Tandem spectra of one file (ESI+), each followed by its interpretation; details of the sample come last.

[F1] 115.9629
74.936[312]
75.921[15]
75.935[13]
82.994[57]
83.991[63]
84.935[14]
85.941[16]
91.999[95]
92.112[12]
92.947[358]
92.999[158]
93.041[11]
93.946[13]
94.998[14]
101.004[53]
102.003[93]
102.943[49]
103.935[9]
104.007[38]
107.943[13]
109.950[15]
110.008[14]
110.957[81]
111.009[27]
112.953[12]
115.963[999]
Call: Likely inorganic or metal-containing ion. A better scan would help confirm this. It comes off at 14.7 min.

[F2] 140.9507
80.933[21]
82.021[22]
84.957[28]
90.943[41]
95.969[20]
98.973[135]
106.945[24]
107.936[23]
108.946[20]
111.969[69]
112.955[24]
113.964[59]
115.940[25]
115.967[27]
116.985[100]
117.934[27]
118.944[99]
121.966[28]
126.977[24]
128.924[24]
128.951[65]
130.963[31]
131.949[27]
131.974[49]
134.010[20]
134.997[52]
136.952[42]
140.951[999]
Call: Best ion formula, uncertain: C3H3Cl2O2+. It comes off at 14.7 min.

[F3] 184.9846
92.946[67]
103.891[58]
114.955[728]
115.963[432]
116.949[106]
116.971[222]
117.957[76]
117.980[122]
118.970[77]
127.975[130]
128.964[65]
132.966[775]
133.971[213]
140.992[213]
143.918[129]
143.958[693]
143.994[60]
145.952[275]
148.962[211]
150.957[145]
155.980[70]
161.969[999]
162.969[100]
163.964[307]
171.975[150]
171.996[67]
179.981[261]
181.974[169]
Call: Likely inorganic or metal-containing ion. It comes off at 14.7 min.

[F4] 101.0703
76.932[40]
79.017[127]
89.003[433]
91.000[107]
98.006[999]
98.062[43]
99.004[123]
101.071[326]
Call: Best ion formula, uncertain: C4H9N2O+. A better scan would help confirm this. Much of the strong signal is not assigned to this ion. It comes off at 14.6 min.

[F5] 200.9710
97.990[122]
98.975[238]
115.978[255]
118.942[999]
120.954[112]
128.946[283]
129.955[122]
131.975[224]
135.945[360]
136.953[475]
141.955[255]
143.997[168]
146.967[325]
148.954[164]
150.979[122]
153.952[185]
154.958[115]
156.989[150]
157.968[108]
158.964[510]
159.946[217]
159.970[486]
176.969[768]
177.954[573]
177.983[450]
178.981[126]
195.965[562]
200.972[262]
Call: Best ion formula, uncertain: C9H3ClNaO2+. A better scan would help confirm this. Much of the strong signal is not assigned to this ion. It comes off at 14.8 min.

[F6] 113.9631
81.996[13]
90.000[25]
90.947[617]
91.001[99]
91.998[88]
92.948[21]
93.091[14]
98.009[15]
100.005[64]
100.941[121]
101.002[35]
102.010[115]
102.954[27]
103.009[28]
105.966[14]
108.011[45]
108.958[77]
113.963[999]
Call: Likely iron adduct ion: FeC2H4NO+. A better scan would help confirm this. It comes off at 14.7 min.

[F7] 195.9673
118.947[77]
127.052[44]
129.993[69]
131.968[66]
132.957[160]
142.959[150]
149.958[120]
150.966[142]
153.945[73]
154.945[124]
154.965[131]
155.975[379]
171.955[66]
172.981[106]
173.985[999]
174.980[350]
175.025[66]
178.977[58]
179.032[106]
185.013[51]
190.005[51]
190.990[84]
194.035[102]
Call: Likely inorganic or metal-containing ion. A better scan would help confirm this. It comes off at 14.8 min.

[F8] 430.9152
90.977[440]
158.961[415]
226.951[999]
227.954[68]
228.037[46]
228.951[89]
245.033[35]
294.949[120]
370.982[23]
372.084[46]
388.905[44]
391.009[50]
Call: Likely inorganic or metal-containing ion. It comes off at 14.6 min.

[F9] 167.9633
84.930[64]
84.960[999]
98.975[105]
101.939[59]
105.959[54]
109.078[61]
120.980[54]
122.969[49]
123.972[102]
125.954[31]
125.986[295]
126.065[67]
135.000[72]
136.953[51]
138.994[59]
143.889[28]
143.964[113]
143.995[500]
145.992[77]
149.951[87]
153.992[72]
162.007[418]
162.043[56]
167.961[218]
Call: Likely inorganic or metal-containing ion. It comes off at 14.7 min.

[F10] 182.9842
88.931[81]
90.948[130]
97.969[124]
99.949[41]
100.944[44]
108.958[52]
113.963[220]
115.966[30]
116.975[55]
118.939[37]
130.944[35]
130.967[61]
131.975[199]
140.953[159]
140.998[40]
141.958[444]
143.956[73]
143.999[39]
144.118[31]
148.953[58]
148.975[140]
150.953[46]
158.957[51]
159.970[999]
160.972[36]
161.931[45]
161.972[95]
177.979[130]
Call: Likely inorganic or metal-containing ion. It comes off at 14.7 min.

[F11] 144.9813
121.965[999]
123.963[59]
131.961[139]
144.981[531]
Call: Likely inorganic or metal-containing ion. It comes off at 14.6 min.

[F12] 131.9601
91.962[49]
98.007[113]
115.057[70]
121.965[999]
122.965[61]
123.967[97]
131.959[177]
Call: Likely inorganic or metal-containing ion. A better scan would help confirm this. It comes off at 14.3 min.

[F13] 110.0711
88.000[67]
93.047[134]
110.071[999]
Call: Best ion formula, uncertain: C5H8N3+. A better scan would help confirm this. It comes off at 14.6 min.

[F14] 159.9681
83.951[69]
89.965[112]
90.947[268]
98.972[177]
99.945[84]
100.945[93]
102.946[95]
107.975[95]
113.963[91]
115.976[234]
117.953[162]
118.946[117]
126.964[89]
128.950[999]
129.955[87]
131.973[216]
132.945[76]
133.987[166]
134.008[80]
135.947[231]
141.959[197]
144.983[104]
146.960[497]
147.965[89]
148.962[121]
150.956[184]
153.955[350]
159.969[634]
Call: Likely inorganic or metal-containing ion. A better scan would help confirm this. It comes off at 14.9 min.

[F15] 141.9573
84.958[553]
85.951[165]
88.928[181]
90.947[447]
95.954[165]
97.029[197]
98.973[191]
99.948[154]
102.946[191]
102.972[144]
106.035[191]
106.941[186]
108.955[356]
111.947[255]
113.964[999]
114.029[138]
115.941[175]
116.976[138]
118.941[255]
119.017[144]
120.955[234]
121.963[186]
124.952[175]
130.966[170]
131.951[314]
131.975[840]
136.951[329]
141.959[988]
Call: Likely inorganic or metal-containing ion. A better scan would help confirm this. It comes off at 14.8 min.

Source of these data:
Acquired on: maXis 4G
Sample metadata: run type: blank
Study: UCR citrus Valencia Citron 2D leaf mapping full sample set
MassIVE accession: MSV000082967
